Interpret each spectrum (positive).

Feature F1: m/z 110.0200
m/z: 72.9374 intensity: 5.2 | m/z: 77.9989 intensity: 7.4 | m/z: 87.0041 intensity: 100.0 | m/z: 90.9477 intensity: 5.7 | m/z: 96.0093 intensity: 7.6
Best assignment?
Reads as magnesium adduct ion (MgC2H4N3O+). A better scan would help confirm this. Observed at 12.8 min.

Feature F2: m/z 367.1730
m/z: 81.0701 intensity: 8.6 ion: C6H9+ | m/z: 95.0858 intensity: 8.3 ion: C7H11+ | m/z: 109.1014 intensity: 11.2 ion: C8H13+ | m/z: 121.1012 intensity: 10.1 ion: C9H13+ | m/z: 123.0416 intensity: 29.9 ion: C5H8NaO2+ | m/z: 123.0804 intensity: 16.8 ion: C8H11O+ | m/z: 137.0577 intensity: 9.7 ion: C6H10NaO2+ | m/z: 137.0963 intensity: 9.1 ion: C9H13O+ | m/z: 179.0682 intensity: 7.6 ion: C8H12NaO3+ | m/z: 209.0785 intensity: 13.0 ion: C9H14NaO4+ |
m/z: 223.0947 intensity: 10.9 ion: C10H16NaO4+ | m/z: 237.1093 intensity: 12.2 ion: C11H18NaO4+ | m/z: 265.1396 intensity: 14.0 | m/z: 279.1570 intensity: 11.8 ion: C14H24NaO4+ | m/z: 293.1362 intensity: 8.8 ion: C14H22NaO5+ | m/z: 307.1512 intensity: 6.8 ion: C15H24NaO5+ | m/z: 309.1308 intensity: 9.2 ion: C14H22NaO6+ | m/z: 367.1730 intensity: 100.0 ion: C17H28NaO7+ precursor
What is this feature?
Ion C17H28NaO7+, likely [M+Na]+ of C17H28O7; structure open. Observed at 13.0 min.

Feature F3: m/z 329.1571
m/z: 80.0236 intensity: 7.6 | m/z: 81.0700 intensity: 7.6 ion: C6H9+ | m/z: 95.0467 intensity: 9.7 ion: C4H8NaO+ | m/z: 96.9952 intensity: 32.8 | m/z: 109.1012 intensity: 3.6 ion: C8H13+ | m/z: 115.0057 intensity: 4.3 | m/z: 119.0161 intensity: 10.3 | m/z: 123.0417 intensity: 25.0 ion: C5H8NaO2+ | m/z: 123.0805 intensity: 7.2 ion: C8H11O+ | m/z: 133.0319 intensity: 10.0 |
m/z: 137.0575 intensity: 22.1 ion: C6H10NaO2+ | m/z: 138.0651 intensity: 7.1 | m/z: 181.0837 intensity: 14.2 ion: C8H14NaO3+ | m/z: 183.0631 intensity: 26.5 ion: C7H12NaO4+ | m/z: 187.1110 intensity: 3.7 ion: C13H15O+ | m/z: 197.0789 intensity: 20.8 ion: C8H14NaO4+ | m/z: 255.1203 intensity: 43.5 ion: C11H20NaO5+ | m/z: 329.1567 intensity: 100.0 ion: C14H26NaO7+ precursor
Annotation?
Ion formula probably C14H26NaO7+. This ion alone may not settle the call. Observed at 13.1 min.

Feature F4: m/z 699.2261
m/z: 73.0288 intensity: 10.4 ion: C3H5O2+ | m/z: 87.0265 intensity: 8.7 ion: C4H7S+ | m/z: 106.0652 intensity: 87.5 ion: C7H8N+ | m/z: 114.0373 intensity: 47.4 ion: C5H8NS+ | m/z: 118.0650 intensity: 6.8 ion: C8H8N+ | m/z: 124.0809 intensity: 5.0 | m/z: 146.0602 intensity: 6.8 ion: C9H8NO+ | m/z: 160.0429 intensity: 100.0 ion: C6H10NO2S+ | m/z: 163.0865 intensity: 8.4 ion: C9H11N2O+ | m/z: 173.0710 intensity: 11.4 ion: C10H9N2O+ |
m/z: 174.0563 intensity: 4.8 | m/z: 191.0814 intensity: 6.3 ion: C10H11N2O2+ | m/z: 201.0659 intensity: 9.5 | m/z: 213.0664 intensity: 7.4 ion: C12H9N2O2+ | m/z: 217.0637 intensity: 5.0 ion: C8H13N2O3S+ | m/z: 248.1038 intensity: 4.7 ion: C12H14N3O3+ | m/z: 259.0712 intensity: 8.4 | m/z: 333.0906 intensity: 22.0
Identity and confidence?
[M+H]+ of C32H38N6O8S2; a weak lead is CC1(C)SC(C(NC(=O)C(N)c2ccccc2)C(=O)NC(C(=O)NC2C(=O)N3C2SC(C)(C)C3C(=O)O)c2ccccc2)NC1C(=O)O or something close to it. Likely class: Peptidomimetics. Observed at 13.2 min.
Ranked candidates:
- CC1(C)SC(C(NC(=O)C(N)c2ccccc2)C(=O)NC(C(=O)NC2C(=O)N3C2SC(C)(C)C3C(=O)O)c2ccccc2)NC1C(=O)O as [M+H]+ 0.33
- Ampicillin, CC1(C)SC2C(NC(=O)C(N)c3ccccc3)C(=O)N2C1C(=O)O as [2M+H]+ 0.15
- something else 0.52

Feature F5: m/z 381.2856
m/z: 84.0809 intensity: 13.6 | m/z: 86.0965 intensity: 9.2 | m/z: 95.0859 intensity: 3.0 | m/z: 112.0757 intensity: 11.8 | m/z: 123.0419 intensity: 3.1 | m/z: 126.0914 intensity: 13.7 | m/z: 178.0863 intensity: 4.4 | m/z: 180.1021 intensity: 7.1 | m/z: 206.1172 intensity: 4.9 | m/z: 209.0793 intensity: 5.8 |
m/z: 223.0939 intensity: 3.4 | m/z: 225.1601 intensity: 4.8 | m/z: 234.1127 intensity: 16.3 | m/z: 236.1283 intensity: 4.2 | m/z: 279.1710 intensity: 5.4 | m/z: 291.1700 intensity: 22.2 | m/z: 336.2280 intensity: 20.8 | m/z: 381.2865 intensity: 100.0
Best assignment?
Mass differences fit C2H7N to 336.2280. By mass alone: 126.0914 C7H12NO+, 112.0757 C6H10NO+, 95.0859 C7H11+, 86.0965 C5H12N+, 84.0809 C5H10N+. Often a marker: 86.0965 (leucine or isoleucine immonium), 84.0809 (lysine or pipecolate immonium); isomers are possible. Candidate ion formulas, none certain: C20H37N4O3+, score 0.14. Observed at 13.3 min.

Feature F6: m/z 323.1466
m/z: 81.0701 intensity: 4.4 ion: C6H9+ | m/z: 95.0855 intensity: 8.0 ion: C7H11+ | m/z: 107.0855 intensity: 3.1 ion: C8H11+ | m/z: 109.0649 intensity: 3.3 ion: C7H9O+ | m/z: 109.1011 intensity: 7.8 ion: C8H13+ | m/z: 119.0854 intensity: 4.1 ion: C9H11+ | m/z: 121.1013 intensity: 4.5 ion: C9H13+ | m/z: 123.0421 intensity: 6.0 ion: C5H8NaO2+ | m/z: 123.0805 intensity: 9.3 ion: C8H11O+ | m/z: 123.1169 intensity: 4.5 ion: C9H15+ |
m/z: 137.0966 intensity: 4.5 ion: C9H13O+ | m/z: 209.0791 intensity: 10.0 ion: C9H14NaO4+ | m/z: 221.1155 intensity: 4.2 ion: C11H18NaO3+ | m/z: 235.1309 intensity: 7.8 ion: C12H20NaO3+ | m/z: 265.1050 intensity: 11.1 ion: C12H18NaO5+ | m/z: 300.7408 intensity: 5.1 | m/z: 305.1373 intensity: 3.6 | m/z: 323.1464 intensity: 100.0 ion: C15H24NaO6+ precursor
What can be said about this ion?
Ion C15H24NaO6+, likely [M+Na]+ of C15H24O6; structure open. Observed at 13.4 min.

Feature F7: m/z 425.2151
m/z: 89.0598 intensity: 11.1 ion: C4H9O2+ | m/z: 95.0855 intensity: 12.0 ion: C7H11+ | m/z: 109.1014 intensity: 16.1 ion: C8H13+ | m/z: 123.0417 intensity: 52.1 ion: C5H8NaO2+ | m/z: 123.0805 intensity: 10.7 ion: C8H11O+ | m/z: 137.0575 intensity: 15.0 ion: C6H10NaO2+ | m/z: 179.1046 intensity: 11.5 ion: C9H16NaO2+ | m/z: 181.0836 intensity: 13.6 ion: C8H14NaO3+ | m/z: 209.0785 intensity: 14.6 ion: C9H14NaO4+ | m/z: 223.0944 intensity: 11.7 ion: C10H16NaO4+ |
m/z: 237.1097 intensity: 26.0 ion: C11H18NaO4+ | m/z: 267.1208 intensity: 10.4 ion: C12H20NaO5+ | m/z: 293.1357 intensity: 10.8 ion: C14H22NaO5+ | m/z: 295.1524 intensity: 19.9 ion: C14H24NaO5+ | m/z: 351.1783 intensity: 18.6 ion: C17H28NaO6+ | m/z: 357.1467 intensity: 12.0 | m/z: 365.1939 intensity: 15.2 ion: C18H30NaO6+ | m/z: 425.2156 intensity: 100.0 ion: C20H34NaO8+ precursor
Which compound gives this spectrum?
Ion C20H34NaO8+, likely [M+Na]+ of C20H34O8; structure open. Observed at 13.4 min.

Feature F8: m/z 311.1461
m/z: 81.0700 intensity: 10.3 ion: C6H9+ | m/z: 93.0700 intensity: 6.9 ion: C7H9+ | m/z: 95.0857 intensity: 10.8 ion: C7H11+ | m/z: 109.1015 intensity: 9.6 ion: C8H13+ | m/z: 121.1016 intensity: 8.8 ion: C9H13+ | m/z: 123.0417 intensity: 37.8 ion: C5H8NaO2+ | m/z: 123.0803 intensity: 15.1 ion: C8H11O+ | m/z: 123.1172 intensity: 7.3 ion: C9H15+ | m/z: 137.0578 intensity: 6.7 ion: C6H10NaO2+ | m/z: 181.0835 intensity: 10.1 ion: C8H14NaO3+ |
m/z: 193.0843 intensity: 9.5 ion: C9H14NaO3+ | m/z: 195.0994 intensity: 8.7 ion: C9H16NaO3+ | m/z: 223.0945 intensity: 9.6 ion: C10H16NaO4+ | m/z: 237.1100 intensity: 29.8 ion: C11H18NaO4+ | m/z: 253.1064 intensity: 11.0 | m/z: 253.1407 intensity: 15.7 ion: C12H22NaO4+ | m/z: 266.1386 intensity: 7.9 | m/z: 311.1462 intensity: 100.0 ion: C14H24NaO6+ precursor
Identity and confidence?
Ion C14H24NaO6+, likely [M+Na]+ of C14H24O6; structure open. Observed at 13.4 min.

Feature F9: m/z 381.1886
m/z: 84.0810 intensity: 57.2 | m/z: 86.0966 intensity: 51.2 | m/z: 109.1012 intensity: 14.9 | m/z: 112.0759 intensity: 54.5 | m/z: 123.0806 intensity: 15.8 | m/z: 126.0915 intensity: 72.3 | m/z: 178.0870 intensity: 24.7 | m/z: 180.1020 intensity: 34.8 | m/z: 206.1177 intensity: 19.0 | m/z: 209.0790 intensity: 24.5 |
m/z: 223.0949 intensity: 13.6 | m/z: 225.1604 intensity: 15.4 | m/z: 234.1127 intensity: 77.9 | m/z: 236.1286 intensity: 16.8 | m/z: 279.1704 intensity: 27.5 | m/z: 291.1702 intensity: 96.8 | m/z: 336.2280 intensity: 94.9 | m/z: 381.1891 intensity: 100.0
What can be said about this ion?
By mass alone: 126.0915 C7H12NO+, 123.0806 C8H11O+, 112.0759 C6H10NO+, 109.1012 C8H13+, 86.0966 C5H12N+, 84.0810 C5H10N+. Often a marker: 86.0966 (leucine or isoleucine immonium), 84.0810 (lysine or pipecolate immonium); isomers are possible. Observed at 13.4 min.

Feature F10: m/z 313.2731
m/z: 71.0858 intensity: 33.9 ion: C5H11+ | m/z: 81.0701 intensity: 19.8 ion: C6H9+ | m/z: 83.0856 intensity: 16.0 ion: C6H11+ | m/z: 85.1013 intensity: 20.7 ion: C6H13+ | m/z: 95.0856 intensity: 28.9 ion: C7H11+ | m/z: 97.0649 intensity: 5.1 ion: C6H9O+ | m/z: 97.1012 intensity: 8.0 ion: C7H13+ | m/z: 109.0648 intensity: 4.7 ion: C7H9O+ | m/z: 109.1013 intensity: 17.0 ion: C8H13+ | m/z: 121.1012 intensity: 2.8 ion: C9H13+ |
m/z: 123.0418 intensity: 12.3 | m/z: 123.0805 intensity: 6.0 ion: C8H11O+ | m/z: 123.1170 intensity: 6.0 ion: C9H15+ | m/z: 181.0840 intensity: 17.2 | m/z: 183.0634 intensity: 9.6 | m/z: 239.2380 intensity: 5.1 | m/z: 257.2484 intensity: 4.6 ion: C16H33O2+ | m/z: 313.2734 intensity: 100.0 ion: C19H37O3+ precursor
What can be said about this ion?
Likely the lipid MG 16:0 (C19H38O4, [M+H-H2O]+). Observed at 13.4 min.

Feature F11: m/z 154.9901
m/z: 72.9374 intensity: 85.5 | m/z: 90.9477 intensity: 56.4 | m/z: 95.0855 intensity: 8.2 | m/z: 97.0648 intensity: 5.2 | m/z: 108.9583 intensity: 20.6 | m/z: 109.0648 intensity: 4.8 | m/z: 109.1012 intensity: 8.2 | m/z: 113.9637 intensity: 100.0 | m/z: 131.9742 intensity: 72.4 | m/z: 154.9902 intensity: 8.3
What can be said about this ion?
Reads as inorganic or metal-containing ion. Observed at 13.5 min.

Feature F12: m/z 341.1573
m/z: 71.0859 intensity: 3.5 ion: C5H11+ | m/z: 81.0700 intensity: 4.7 ion: C6H9+ | m/z: 95.0857 intensity: 6.7 ion: C7H11+ | m/z: 97.0648 intensity: 7.4 ion: C6H9O+ | m/z: 109.1013 intensity: 6.2 ion: C8H13+ | m/z: 113.0598 intensity: 3.8 ion: C6H9O2+ | m/z: 121.1009 intensity: 3.8 ion: C9H13+ | m/z: 123.0420 intensity: 6.1 ion: C5H8NaO2+ | m/z: 123.0807 intensity: 4.7 ion: C8H11O+ | m/z: 137.0576 intensity: 4.2 ion: C6H10NaO2+ |
m/z: 181.0837 intensity: 6.2 ion: C8H14NaO3+ | m/z: 183.0630 intensity: 16.7 ion: C7H12NaO4+ | m/z: 197.0789 intensity: 12.7 ion: C8H14NaO4+ | m/z: 209.0783 intensity: 24.0 ion: C9H14NaO4+ | m/z: 237.1096 intensity: 3.5 ion: C11H18NaO4+ | m/z: 253.1411 intensity: 8.7 ion: C12H22NaO4+ | m/z: 323.1454 intensity: 4.9 ion: C15H24NaO6+ | m/z: 341.1573 intensity: 100.0 ion: C15H26NaO7+ precursor
What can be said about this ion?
Ion formula probably C15H26NaO7+. Observed at 13.5 min.

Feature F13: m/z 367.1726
m/z: 95.0855 intensity: 15.5 ion: C7H11+ | m/z: 97.0647 intensity: 9.3 ion: C6H9O+ | m/z: 107.0855 intensity: 7.6 ion: C8H11+ | m/z: 109.1013 intensity: 13.5 ion: C8H13+ | m/z: 121.1011 intensity: 7.5 ion: C9H13+ | m/z: 123.0416 intensity: 28.9 ion: C5H8NaO2+ | m/z: 123.0804 intensity: 16.4 ion: C8H11O+ | m/z: 137.0573 intensity: 12.5 ion: C6H10NaO2+ | m/z: 209.0782 intensity: 9.0 ion: C9H14NaO4+ | m/z: 223.0947 intensity: 9.1 ion: C10H16NaO4+ |
m/z: 237.1093 intensity: 15.3 ion: C11H18NaO4+ | m/z: 265.1404 intensity: 9.7 ion: C13H22NaO4+ | m/z: 279.1566 intensity: 8.5 ion: C14H24NaO4+ | m/z: 293.1358 intensity: 8.3 ion: C14H22NaO5+ | m/z: 307.1519 intensity: 8.1 ion: C15H24NaO5+ | m/z: 309.1289 intensity: 8.6 | m/z: 309.1672 intensity: 8.2 ion: C15H26NaO5+ | m/z: 367.1730 intensity: 100.0 ion: C17H28NaO7+ precursor
Which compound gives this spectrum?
Ion C17H28NaO7+, likely [M+Na]+ of C17H28O7; structure open. Observed at 13.6 min.

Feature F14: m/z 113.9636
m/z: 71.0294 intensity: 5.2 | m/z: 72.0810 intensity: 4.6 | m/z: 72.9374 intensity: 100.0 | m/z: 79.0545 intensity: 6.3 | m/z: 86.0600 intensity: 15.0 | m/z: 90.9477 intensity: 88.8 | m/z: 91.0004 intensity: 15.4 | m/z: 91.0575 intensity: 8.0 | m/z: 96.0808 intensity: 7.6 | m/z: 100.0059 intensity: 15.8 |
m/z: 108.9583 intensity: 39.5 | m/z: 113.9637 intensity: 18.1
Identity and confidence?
Reads as iron adduct ion (FeC2H4NO+). Observed at 13.6 min.

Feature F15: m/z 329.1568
m/z: 71.0859 intensity: 2.9 ion: C5H11+ | m/z: 80.0234 intensity: 6.2 | m/z: 81.0701 intensity: 7.7 ion: C6H9+ | m/z: 95.0469 intensity: 3.6 ion: C4H8NaO+ | m/z: 96.9952 intensity: 8.6 | m/z: 97.0649 intensity: 3.7 ion: C6H9O+ | m/z: 109.1013 intensity: 3.6 ion: C8H13+ | m/z: 111.0801 intensity: 3.6 ion: C7H11O+ | m/z: 123.0417 intensity: 22.1 ion: C5H8NaO2+ | m/z: 125.0210 intensity: 5.9 ion: C4H6NaO3+ |
m/z: 137.0571 intensity: 21.1 ion: C6H10NaO2+ | m/z: 138.0655 intensity: 8.4 | m/z: 165.0527 intensity: 3.0 ion: C7H10NaO3+ | m/z: 181.0843 intensity: 13.5 ion: C8H14NaO3+ | m/z: 183.0631 intensity: 22.0 ion: C7H12NaO4+ | m/z: 197.0790 intensity: 12.9 ion: C8H14NaO4+ | m/z: 255.1201 intensity: 33.7 ion: C11H20NaO5+ | m/z: 329.1572 intensity: 100.0 ion: C14H26NaO7+ precursor
Annotation?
Ion C14H26NaO7+, likely [M+Na]+ of C14H26O7; structure open. Observed at 13.7 min.

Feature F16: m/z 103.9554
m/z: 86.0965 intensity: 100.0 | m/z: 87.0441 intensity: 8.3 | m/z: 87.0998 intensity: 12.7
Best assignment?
Unassigned. Observed at 13.7 min.

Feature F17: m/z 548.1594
m/z: 114.0372 intensity: 5.4 ion: C5H8NS+ | m/z: 116.0494 intensity: 8.5 ion: C8H6N+ | m/z: 143.0604 intensity: 49.7 ion: C9H7N2+ | m/z: 160.0428 intensity: 8.2 ion: C6H10NO2S+ | m/z: 171.0552 intensity: 7.3 | m/z: 189.0659 intensity: 38.8 ion: C10H9N2O2+ | m/z: 216.0770 intensity: 8.4 | m/z: 217.0609 intensity: 64.0 | m/z: 304.1074 intensity: 100.0 | m/z: 332.1026 intensity: 4.6
Identity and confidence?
Ion C27H26N5O6S+, likely [M+H]+ of C27H25N5O6S; structure open. Likely class: Peptidomimetics. Observed at 13.8 min.
Ranked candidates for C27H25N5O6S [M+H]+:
- CC1(C)SC2C(NC(=O)C(NC(=O)c3cnc(-c4ccccc4)[nH]c3=O)c3ccccc3)C(=O)N2C1C(=O)O (in silico) 0.12
- something else 0.88

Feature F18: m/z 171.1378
m/z: 72.0447 intensity: 15.1 | m/z: 73.0287 intensity: 29.4 ion: C3H5O2+ | m/z: 83.0856 intensity: 5.2 ion: C6H11+ | m/z: 85.0648 intensity: 1.5 ion: C5H9O+ | m/z: 89.0710 intensity: 16.4 | m/z: 93.0698 intensity: 1.5 ion: C7H9+ | m/z: 101.0598 intensity: 8.8 ion: C5H9O2+ | m/z: 111.0806 intensity: 4.1 ion: C7H11O+ | m/z: 113.0597 intensity: 2.8 ion: C6H9O2+ | m/z: 125.1073 intensity: 9.3 |
m/z: 129.0906 intensity: 2.7 ion: C7H13O2+ | m/z: 129.1469 intensity: 5.2 | m/z: 140.1067 intensity: 2.1 | m/z: 171.1376 intensity: 100.0 ion: C10H19O2+ precursor
Best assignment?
A weak lead: FA 10:1, C10H18O2, [M+H]+. Observed at 13.8 min.

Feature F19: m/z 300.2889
m/z: 71.0858 intensity: 33.9 ion: C5H11+ | m/z: 81.0701 intensity: 21.5 ion: C6H9+ | m/z: 83.0856 intensity: 12.8 ion: C6H11+ | m/z: 85.1013 intensity: 25.6 ion: C6H13+ | m/z: 95.0855 intensity: 33.7 ion: C7H11+ | m/z: 97.1011 intensity: 6.5 ion: C7H13+ | m/z: 109.1013 intensity: 15.5 ion: C8H13+ | m/z: 123.1166 intensity: 3.7 ion: C9H15+ | m/z: 239.2367 intensity: 3.7 ion: C16H31O+ | m/z: 282.2793 intensity: 29.2 ion: C18H36NO+ |
m/z: 283.2627 intensity: 84.4 ion: C18H35O2+ | m/z: 300.2890 intensity: 100.0 ion: C18H38NO2+ precursor
Which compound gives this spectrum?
Likely Palmitoylethanolamide, CCCCCCCCCCCCCCCC(=O)NCCO or a close isomer (C18H37NO2, [M+H]+). Likely class: Organonitrogen compounds. Observed at 13.8 min.
Ranked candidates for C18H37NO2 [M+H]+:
- Palmitoylethanolamide, CCCCCCCCCCCCCCCC(=O)NCCO 0.75
- 2-aminoethyl hexadecanoate, CCCCCCCCCCCCCCCC(=O)OCCN 0.04
- something else 0.21

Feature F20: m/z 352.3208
m/z: 71.0858 intensity: 11.4 ion: C5H11+ | m/z: 79.0544 intensity: 8.1 ion: C6H7+ | m/z: 81.0700 intensity: 100.0 ion: C6H9+ | m/z: 83.0856 intensity: 15.0 ion: C6H11+ | m/z: 93.0699 intensity: 13.5 ion: C7H9+ | m/z: 95.0855 intensity: 97.2 ion: C7H11+ | m/z: 97.1012 intensity: 13.3 ion: C7H13+ | m/z: 107.0855 intensity: 9.6 ion: C8H11+ | m/z: 109.1012 intensity: 54.3 ion: C8H13+ | m/z: 121.1011 intensity: 11.2 ion: C9H13+ |
m/z: 123.1167 intensity: 30.3 ion: C9H15+ | m/z: 127.1118 intensity: 7.0 ion: C8H15O+ | m/z: 135.1167 intensity: 7.1 ion: C10H15+ | m/z: 137.1324 intensity: 12.0 ion: C10H17+ | m/z: 141.1273 intensity: 7.9 ion: C9H17O+ | m/z: 317.2834 intensity: 11.9 ion: C22H37O+ | m/z: 335.2941 intensity: 76.5 ion: C22H39O2+ | m/z: 352.3211 intensity: 14.0 ion: C22H42NO2+ precursor
Best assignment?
A weak lead: FA 22:3, C22H38O2, [M+NH4]+. Observed at 13.8 min.

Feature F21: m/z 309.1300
m/z: 81.0700 intensity: 4.4 ion: C6H9+ | m/z: 83.0855 intensity: 2.2 ion: C6H11+ | m/z: 95.0857 intensity: 7.7 ion: C7H11+ | m/z: 107.0855 intensity: 4.0 ion: C8H11+ | m/z: 109.0648 intensity: 4.7 ion: C7H9O+ | m/z: 109.1009 intensity: 7.5 ion: C8H13+ | m/z: 121.1011 intensity: 5.1 ion: C9H13+ | m/z: 123.0804 intensity: 13.3 ion: C8H11O+ | m/z: 123.1170 intensity: 3.9 ion: C9H15+ | m/z: 125.0211 intensity: 5.9 ion: C4H6NaO3+ |
m/z: 137.0961 intensity: 3.9 ion: C9H13O+ | m/z: 163.0733 intensity: 7.2 ion: C8H12NaO2+ | m/z: 169.0471 intensity: 5.2 ion: C6H10NaO4+ | m/z: 207.0993 intensity: 6.8 ion: C10H16NaO3+ | m/z: 221.1146 intensity: 6.4 ion: C11H18NaO3+ | m/z: 251.0900 intensity: 6.6 ion: C11H16NaO5+ | m/z: 251.1253 intensity: 8.0 ion: C12H20NaO4+ | m/z: 309.1303 intensity: 100.0 ion: C14H22NaO6+ precursor
Annotation?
Ion formula probably C14H22NaO6+. A better scan would help confirm this. Observed at 13.9 min.

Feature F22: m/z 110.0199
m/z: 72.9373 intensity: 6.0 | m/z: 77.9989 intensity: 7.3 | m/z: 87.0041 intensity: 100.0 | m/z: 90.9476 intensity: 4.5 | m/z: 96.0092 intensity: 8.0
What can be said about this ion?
Reads as magnesium adduct ion (MgC2H4N3O+). Observed at 13.9 min.

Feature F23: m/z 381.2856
m/z: 84.0809 intensity: 14.9 ion: C5H10N+ | m/z: 86.0965 intensity: 12.4 ion: C5H12N+ | m/z: 95.0855 intensity: 5.5 ion: C7H11+ | m/z: 109.1012 intensity: 6.9 ion: C8H13+ | m/z: 112.0756 intensity: 12.8 ion: C6H10NO+ | m/z: 123.1167 intensity: 4.1 ion: C9H15+ | m/z: 126.0913 intensity: 14.0 ion: C7H12NO+ | m/z: 178.0859 intensity: 4.3 ion: C10H12NO2+ | m/z: 180.1020 intensity: 7.6 ion: C10H14NO2+ | m/z: 206.1174 intensity: 5.8 ion: C12H16NO2+ |
m/z: 209.0785 intensity: 4.4 | m/z: 225.1603 intensity: 5.3 ion: C12H21N2O2+ | m/z: 234.1125 intensity: 15.8 | m/z: 236.1286 intensity: 5.2 ion: C13H18NO3+ | m/z: 279.1706 intensity: 6.1 ion: C15H23N2O3+ | m/z: 291.1697 intensity: 25.3 | m/z: 336.2274 intensity: 20.7 ion: C18H30N3O3+ | m/z: 381.2861 intensity: 100.0 ion: C20H37N4O3+ precursor
Annotation?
Ion formula probably C20H37N4O3+. A better scan would help confirm this. Observed at 13.9 min.
Ranked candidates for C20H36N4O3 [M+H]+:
- CCCCN1C(=O)C(CC(=O)NCCCN(C)C)CC(C(=O)N(C)C)=C1C 0.25
- something else 0.75

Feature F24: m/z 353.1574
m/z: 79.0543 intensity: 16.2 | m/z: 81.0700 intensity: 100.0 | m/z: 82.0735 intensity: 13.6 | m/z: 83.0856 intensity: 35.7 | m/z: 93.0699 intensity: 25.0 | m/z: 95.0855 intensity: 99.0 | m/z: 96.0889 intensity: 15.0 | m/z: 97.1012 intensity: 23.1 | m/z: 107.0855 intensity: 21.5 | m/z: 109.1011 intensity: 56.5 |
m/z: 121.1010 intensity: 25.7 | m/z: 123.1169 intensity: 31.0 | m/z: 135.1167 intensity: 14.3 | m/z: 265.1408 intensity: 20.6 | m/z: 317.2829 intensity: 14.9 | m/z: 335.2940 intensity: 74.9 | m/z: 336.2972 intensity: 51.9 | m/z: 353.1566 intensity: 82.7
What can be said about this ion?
By mass alone: 135.1167 C10H15+, 123.1169 C9H15+, 121.1010 C9H13+, 109.1011 C8H13+, 107.0855 C8H11+, 97.1012 C7H13+, 95.0855 C7H11+, 93.0699 C7H9+, 83.0856 C6H11+, 81.0700 C6H9+, 79.0543 C6H7+. Observed at 13.9 min.

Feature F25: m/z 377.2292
m/z: 81.0700 intensity: 34.3 ion: C6H9+ | m/z: 83.0856 intensity: 38.4 ion: C6H11+ | m/z: 93.0700 intensity: 9.4 ion: C7H9+ | m/z: 95.0855 intensity: 12.9 ion: C7H11+ | m/z: 100.0756 intensity: 10.4 | m/z: 109.1012 intensity: 14.8 ion: C8H13+ | m/z: 121.1012 intensity: 11.0 ion: C9H13+ | m/z: 123.0806 intensity: 19.5 ion: C8H11O+ | m/z: 123.1171 intensity: 9.2 ion: C9H15+ | m/z: 156.1384 intensity: 100.0 |
m/z: 157.1013 intensity: 11.3 ion: C12H13+ | m/z: 179.1428 intensity: 18.9 ion: C12H19O+ | m/z: 183.1163 intensity: 14.1 ion: C14H15+ | m/z: 251.1792 intensity: 19.0 ion: C19H23+ | m/z: 252.1876 intensity: 10.5 ion: C19H24+• | m/z: 253.1954 intensity: 9.9 ion: C19H25+ | m/z: 293.2264 intensity: 13.0 | m/z: 377.2296 intensity: 11.1 ion: C20H34NaO5+ precursor
Annotation?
Ion formula probably C20H34NaO5+. This ion alone may not settle the call. Observed at 14.0 min.

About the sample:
Sample origin: Penicillium
MS platform: Q Exactive
Method: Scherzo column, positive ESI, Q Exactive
Extract: methanol-water (1:1)
Material: fungal Filtrate
Title: Tomato Endophyte Positive Mode
MassIVE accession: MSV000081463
